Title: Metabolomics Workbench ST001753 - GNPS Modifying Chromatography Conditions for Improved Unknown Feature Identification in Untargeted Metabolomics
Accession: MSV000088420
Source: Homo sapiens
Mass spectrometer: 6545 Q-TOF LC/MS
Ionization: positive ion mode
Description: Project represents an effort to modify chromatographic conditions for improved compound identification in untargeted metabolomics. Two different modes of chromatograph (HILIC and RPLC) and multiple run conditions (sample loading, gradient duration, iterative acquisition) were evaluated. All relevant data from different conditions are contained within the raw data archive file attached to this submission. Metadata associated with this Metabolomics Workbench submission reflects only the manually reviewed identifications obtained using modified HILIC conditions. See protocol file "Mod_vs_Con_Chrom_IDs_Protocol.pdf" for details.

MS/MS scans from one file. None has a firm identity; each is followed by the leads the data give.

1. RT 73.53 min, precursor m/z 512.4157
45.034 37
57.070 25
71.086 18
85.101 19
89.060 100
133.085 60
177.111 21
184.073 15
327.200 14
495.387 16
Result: [M+NH4]+ of C26H54O8; a weak lead is Dodecylheptaglycol, CCCCCCCCCCCCOCCOCCOCCOCCOCCOCCOCCO or something close to it.
Fragment ions: 495.387 = C26H55O8+ (loss of NH3); 327.200 = C14H31O8+ (loss of C12H27N); 184.073 = C9H12O4+•; 177.111 = C8H17O4+; 133.085 = C6H13O3+; 89.060 = C4H9O2+; 85.101 = C6H13+; 71.086 = C5H11+; 57.070 = C4H9+; 45.034 = C2H5O+
Candidates for C26H54O8 [M+NH4]+, with the chance of each: Dodecylheptaglycol, CCCCCCCCCCCCOCCOCCOCCOCCOCCOCCOCCO: 0.51; something else: 0.49

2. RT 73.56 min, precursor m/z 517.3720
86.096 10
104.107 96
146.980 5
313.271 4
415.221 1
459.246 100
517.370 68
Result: The ion is C26H54NaO8+. This ion alone may not settle the call. Much of the strong signal is not assigned to this ion.

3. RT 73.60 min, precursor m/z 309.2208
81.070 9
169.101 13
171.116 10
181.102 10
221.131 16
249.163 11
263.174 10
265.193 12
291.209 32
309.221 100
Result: Small ions: 171.116 C13H15+, 169.101 C13H13+, 81.070 C6H9+. Formula: undetermined. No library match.

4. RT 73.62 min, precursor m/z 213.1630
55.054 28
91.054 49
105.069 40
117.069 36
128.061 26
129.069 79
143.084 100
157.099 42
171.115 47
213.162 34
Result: The ion is C16H21+.
Fragment ions: 213.162 = precursor; 129.069 = C10H9+ (loss of C6H12); 128.061 = C10H8+•; 117.069 = C9H9+ (loss of C7H12); 105.069 = C8H9+ (loss of C8H12); 91.054 = C7H7+ (loss of C9H14); 55.054 = C4H7+ (loss of C12H14)

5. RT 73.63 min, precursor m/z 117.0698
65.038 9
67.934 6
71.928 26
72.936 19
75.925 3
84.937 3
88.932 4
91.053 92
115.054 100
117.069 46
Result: Ranked ion formulas (unconfirmed): C9H9+ (score 0.92, explains 54%). If C9H9+: main product ions: 91.053 C7H7+, 65.038 C5H5+. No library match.

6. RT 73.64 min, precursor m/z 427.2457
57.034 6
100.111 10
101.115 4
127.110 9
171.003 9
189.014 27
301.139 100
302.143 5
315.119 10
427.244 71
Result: Small ions: 100.111 C6H14N+, 57.034 C3H5O+. Formula: undetermined. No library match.

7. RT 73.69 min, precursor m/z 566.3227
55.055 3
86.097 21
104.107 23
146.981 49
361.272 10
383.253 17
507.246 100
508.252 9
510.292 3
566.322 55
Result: Probably LPC 20:4, C28H50NO7P, as [M+Na]+.
Fragment ions: 566.322 = precursor; 507.246 = C25H41NaO7P+ (loss of C3H9N); 146.981 = C2H5NaO4P+; 104.107 = C5H14NO+; 86.097 = C5H12N+

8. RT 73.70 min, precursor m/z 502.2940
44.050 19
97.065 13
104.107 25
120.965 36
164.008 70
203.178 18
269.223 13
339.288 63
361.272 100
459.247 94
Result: Small ions: 104.107 C5H14NO+. Commonly read as 104.107 (choline), though other structures fit. Formula: undetermined. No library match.

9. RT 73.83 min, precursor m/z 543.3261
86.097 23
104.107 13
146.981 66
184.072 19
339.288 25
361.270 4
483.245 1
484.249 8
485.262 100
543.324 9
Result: Small ions: 104.107 C5H14NO+, 86.097 C5H12N+. Formula: undetermined. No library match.

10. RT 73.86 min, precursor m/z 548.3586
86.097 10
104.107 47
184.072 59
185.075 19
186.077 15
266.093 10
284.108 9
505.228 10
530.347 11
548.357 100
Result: Losses from the precursor: H2O to 530.347. Small ions: 104.107 C5H14NO+, 86.097 C5H12N+. Commonly read as 104.107 (choline), though other structures fit. Formula: undetermined. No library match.

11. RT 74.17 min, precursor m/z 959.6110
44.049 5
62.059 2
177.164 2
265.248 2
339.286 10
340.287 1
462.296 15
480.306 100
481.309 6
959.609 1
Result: Ion formula probably C46H93N2O14P2+.
Fragment ions: 959.609 = precursor; 480.306 = C23H47NO7P+; 462.296 = C23H45NO6P+; 44.049 = C2H6N+

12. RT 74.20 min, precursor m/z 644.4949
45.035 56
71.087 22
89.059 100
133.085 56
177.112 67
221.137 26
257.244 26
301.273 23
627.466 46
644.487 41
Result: Likely CCCCCCCCCCCCOCCOCCOCCOCCOCCOCCOCCOCCOCCOCCO or a close isomer (C32H66O11, [M+NH4]+).
Fragment ions: 644.487 = precursor; 627.466 = C32H67O11+ (loss of NH3); 301.273 = C18H37O3+; 221.137 = C10H21O5+; 177.112 = C8H17O4+; 133.085 = C6H13O3+; 89.059 = C4H9O2+
Candidates for C32H66O11 [M+NH4]+, with the chance of each: CCCCCCCCCCCCOCCOCCOCCOCCOCCOCCOCCOCCOCCOCCO: 0.71; something else: 0.29

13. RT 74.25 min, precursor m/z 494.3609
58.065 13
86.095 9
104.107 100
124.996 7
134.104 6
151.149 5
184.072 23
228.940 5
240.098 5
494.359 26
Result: Probably LPC O-17:1, C25H52NO6P, as [M+H]+.
Fragment ions: 494.359 = precursor; 240.098 = C8H19NO5P+; 184.072 = C5H15NO4P+; 104.107 = C5H14NO+; 58.065 = C3H8N+

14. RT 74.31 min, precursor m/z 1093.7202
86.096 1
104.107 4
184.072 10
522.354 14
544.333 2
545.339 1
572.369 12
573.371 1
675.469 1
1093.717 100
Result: Small ions: 104.107 C5H14NO+, 86.096 C5H12N+. Commonly read as 104.107 (choline), though other structures fit. Formula: undetermined. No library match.

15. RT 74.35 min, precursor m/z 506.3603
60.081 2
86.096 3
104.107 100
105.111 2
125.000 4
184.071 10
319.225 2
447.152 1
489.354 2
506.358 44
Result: Probably LPC O-18:2, C26H52NO6P, as [M+H]+.
Fragment ions: 506.358 = precursor; 125.000 = C2H6O4P+; 104.107 = C5H14NO+
